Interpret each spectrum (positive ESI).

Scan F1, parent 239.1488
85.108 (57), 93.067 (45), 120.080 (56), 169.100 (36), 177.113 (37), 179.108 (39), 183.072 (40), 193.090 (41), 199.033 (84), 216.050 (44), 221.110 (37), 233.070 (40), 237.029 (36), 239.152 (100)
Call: Possibly a dimer of the ion at 120.080. By mass alone: 120.080 C8H10N+. Retention 1.7 min.

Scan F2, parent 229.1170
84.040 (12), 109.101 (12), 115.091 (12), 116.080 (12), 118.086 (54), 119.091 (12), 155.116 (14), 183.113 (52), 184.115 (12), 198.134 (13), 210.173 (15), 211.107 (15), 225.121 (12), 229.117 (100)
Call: Likely formula C10H16N2O4 ([M+H]+, ion C10H17N2O4+). Retention 1.7 min.

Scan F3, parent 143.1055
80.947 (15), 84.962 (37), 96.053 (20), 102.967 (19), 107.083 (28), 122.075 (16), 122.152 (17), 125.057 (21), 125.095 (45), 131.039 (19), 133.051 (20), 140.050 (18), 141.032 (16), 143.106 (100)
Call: Best ion formula, uncertain: C8H15O2+. Some main peaks are unassigned, so the spectrum may be mixed. Retention 1.5 min.

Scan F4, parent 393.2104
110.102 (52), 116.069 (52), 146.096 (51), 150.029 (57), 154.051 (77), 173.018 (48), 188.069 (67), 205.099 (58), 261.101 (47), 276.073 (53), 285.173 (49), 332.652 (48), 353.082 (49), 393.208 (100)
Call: By mass alone: 146.096 C10H12N+. Retention 1.5 min.

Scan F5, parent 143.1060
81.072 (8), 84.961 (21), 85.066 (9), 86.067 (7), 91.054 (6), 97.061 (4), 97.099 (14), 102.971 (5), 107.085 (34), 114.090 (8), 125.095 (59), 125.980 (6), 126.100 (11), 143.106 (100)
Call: Likely formula C8H14O2 ([M+H]+, ion C8H15O2+). This scan alone may not settle the call. (p = 0.74). Retention 1.8 min.
Annotated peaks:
  91.054 C7H7+
  107.085 C8H11+
  125.095 C8H13O+
  143.106 C8H15O2+ precursor

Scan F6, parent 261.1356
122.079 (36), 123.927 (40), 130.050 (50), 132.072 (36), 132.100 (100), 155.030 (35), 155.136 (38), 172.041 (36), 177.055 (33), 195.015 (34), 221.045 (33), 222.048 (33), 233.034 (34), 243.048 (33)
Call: Unknown. Retention 1.5 min.

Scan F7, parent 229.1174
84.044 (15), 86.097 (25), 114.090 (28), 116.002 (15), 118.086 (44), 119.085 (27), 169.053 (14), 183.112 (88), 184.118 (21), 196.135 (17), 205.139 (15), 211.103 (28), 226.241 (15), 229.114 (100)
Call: Precursor loses CH2O2 to 183.112. Candidate ion formulas, none certain: C10H17N2O4+ (43% of fragment height). If right, neutral C10H16N2O4, [M+H]+. Under C10H17N2O4+: main product ions: 183.112 C9H15N2O2+, 119.085 C9H11+, 118.086 C5H12NO2+, 114.090 C6H12NO+, 86.097 C5H12N+, 84.044 C4H6NO+. Retention 1.8 min.

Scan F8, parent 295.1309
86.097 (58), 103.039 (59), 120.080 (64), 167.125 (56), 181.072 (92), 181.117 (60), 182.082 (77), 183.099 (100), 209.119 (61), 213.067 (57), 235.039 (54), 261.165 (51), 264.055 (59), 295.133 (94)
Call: By mass alone: 120.080 C8H10N+, 103.039 C4H7O3+, 86.097 C5H12N+. Retention 1.4 min.

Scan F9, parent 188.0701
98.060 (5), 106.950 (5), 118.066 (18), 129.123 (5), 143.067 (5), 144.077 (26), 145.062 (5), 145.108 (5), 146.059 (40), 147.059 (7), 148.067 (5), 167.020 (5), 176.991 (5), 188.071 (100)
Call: The ion is C11H10NO2+. Retention 1.6 min.

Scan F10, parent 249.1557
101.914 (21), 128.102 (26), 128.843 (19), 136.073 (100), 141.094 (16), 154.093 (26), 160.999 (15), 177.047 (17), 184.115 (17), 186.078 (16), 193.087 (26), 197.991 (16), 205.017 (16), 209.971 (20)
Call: Best ion formula, uncertain: C12H22N2NaO2+. This ion alone may not settle the call. Some main peaks are unassigned, so the spectrum may be mixed. Retention 1.6 min.

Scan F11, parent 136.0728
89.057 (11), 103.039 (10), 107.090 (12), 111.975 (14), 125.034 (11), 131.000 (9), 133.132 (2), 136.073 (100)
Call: Best ion formula, uncertain: C6H11NNaO+. This scan alone may not settle the call. Retention 1.5 min.

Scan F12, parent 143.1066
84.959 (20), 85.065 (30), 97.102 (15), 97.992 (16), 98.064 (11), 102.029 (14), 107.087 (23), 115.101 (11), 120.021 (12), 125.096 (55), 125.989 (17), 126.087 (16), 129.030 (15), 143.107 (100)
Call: The ion is C8H15O2+. Retention 1.5 min.

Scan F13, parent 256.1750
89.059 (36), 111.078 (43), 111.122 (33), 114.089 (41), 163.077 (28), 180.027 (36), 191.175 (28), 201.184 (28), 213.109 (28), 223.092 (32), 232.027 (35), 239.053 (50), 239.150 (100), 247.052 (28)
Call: Precursor loses NH3 to 239.150. Retention 1.7 min.

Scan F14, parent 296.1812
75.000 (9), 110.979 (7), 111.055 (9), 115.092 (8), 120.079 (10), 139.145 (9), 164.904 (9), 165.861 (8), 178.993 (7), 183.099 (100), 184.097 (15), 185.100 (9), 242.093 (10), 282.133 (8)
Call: Not annotated. Retention 1.8 min.

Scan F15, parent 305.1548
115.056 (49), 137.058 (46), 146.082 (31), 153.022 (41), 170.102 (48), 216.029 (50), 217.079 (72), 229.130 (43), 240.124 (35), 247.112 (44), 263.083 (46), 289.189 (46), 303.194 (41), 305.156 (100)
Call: By mass alone: 146.082 C6H12NO3+. Retention 1.4 min.

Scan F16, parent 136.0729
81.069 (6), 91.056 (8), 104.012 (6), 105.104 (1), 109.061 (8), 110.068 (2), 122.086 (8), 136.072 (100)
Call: Best ion formula, uncertain: C6H11NNaO+. Retention 1.7 min.

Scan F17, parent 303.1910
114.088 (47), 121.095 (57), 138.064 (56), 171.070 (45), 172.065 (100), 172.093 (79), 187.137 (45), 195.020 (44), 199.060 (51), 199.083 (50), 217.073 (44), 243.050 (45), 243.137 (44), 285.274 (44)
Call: No annotation. Retention 1.7 min.

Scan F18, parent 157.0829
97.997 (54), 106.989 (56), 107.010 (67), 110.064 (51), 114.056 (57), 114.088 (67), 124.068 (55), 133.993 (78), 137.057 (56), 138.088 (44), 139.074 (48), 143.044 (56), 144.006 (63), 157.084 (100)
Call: Precursor loses H2O to 139.074. Retention 1.7 min.

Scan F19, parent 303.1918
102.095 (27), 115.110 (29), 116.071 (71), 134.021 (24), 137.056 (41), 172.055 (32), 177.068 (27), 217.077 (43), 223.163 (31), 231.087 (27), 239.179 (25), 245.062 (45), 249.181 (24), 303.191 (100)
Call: By mass alone: 116.071 C5H10NO2+. Retention 1.8 min.

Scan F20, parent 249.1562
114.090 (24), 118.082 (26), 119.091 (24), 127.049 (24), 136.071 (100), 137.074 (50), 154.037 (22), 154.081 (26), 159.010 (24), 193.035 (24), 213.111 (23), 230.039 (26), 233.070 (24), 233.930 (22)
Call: Best ion formula, uncertain: C12H22N2NaO2+. This ion alone may not settle the call. Some main peaks are unassigned, so the spectrum may be mixed. Retention 1.5 min.

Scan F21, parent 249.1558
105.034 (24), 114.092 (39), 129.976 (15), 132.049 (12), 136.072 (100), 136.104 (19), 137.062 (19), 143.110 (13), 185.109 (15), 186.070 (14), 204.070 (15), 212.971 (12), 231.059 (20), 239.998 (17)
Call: Best ion formula, uncertain: C12H22N2NaO2+. This ion alone may not settle the call. Retention 1.5 min.

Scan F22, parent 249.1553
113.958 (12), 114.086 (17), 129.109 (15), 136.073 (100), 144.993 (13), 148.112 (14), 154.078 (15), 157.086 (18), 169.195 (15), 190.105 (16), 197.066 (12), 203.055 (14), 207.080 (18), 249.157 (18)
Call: Unassigned. Retention 1.6 min.

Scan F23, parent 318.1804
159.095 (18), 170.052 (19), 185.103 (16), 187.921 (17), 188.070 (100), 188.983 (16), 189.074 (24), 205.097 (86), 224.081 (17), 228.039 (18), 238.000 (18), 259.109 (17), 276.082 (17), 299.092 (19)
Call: Best ion formula, uncertain: C17H24N3O3+. Retention 1.7 min.

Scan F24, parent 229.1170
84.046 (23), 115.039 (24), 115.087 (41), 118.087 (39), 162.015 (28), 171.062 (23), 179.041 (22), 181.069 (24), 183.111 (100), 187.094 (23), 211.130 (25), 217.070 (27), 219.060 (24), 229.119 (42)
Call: Likely formula C10H16N2O4 ([M+H]+, ion C10H17N2O4+). Retention 1.5 min.

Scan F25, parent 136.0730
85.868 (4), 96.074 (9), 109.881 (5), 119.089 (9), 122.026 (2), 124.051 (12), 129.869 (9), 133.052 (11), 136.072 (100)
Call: Best ion formula, uncertain: C6H11NNaO+. This scan alone may not settle the call. Retention 1.8 min.

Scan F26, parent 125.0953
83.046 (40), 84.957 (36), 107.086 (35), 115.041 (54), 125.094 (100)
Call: Likely formula C8H12O ([M+H]+, ion C8H13O+). Retention 1.8 min.

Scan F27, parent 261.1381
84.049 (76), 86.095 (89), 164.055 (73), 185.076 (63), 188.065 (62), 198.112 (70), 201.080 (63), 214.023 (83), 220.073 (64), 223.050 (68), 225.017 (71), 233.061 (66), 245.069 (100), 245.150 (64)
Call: By mass alone: 86.095 C5H12N+. Retention 1.6 min.

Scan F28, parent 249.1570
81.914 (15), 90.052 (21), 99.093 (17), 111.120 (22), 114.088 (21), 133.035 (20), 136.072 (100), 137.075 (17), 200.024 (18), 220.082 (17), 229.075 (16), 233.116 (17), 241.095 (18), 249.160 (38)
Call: Best ion formula, uncertain: C12H22N2NaO2+. This ion alone may not settle the call. Some main peaks are unassigned, so the spectrum may be mixed. Retention 1.7 min.

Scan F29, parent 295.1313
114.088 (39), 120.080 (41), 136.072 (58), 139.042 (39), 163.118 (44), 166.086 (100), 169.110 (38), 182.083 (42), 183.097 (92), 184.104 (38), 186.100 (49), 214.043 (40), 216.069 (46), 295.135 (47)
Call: By mass alone: 120.080 C8H10N+. Candidate ion formulas, none certain: C11H23N2O5S+ (63% of fragment height). Retention 1.5 min.

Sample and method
Source: Homo sapiens
MS platform: maXis
Preparation in this study: Moist swabs (50% ethanol) extracted in ethanol-water 1:1; reverse phase C18 LC, positive electrospray on a maXis Impact HD QTOF; amitriptyline as internal standard.
Sample: extract: ethanol-water (1:1); material: skin swab, pinky finger; clinical group: healthy; method: C18 reverse phase, ESI positive, maXis Impact HD
Study: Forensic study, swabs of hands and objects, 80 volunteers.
Tags: Forensic, Objects, Human habitat, Hands, Skin, Swab
MassIVE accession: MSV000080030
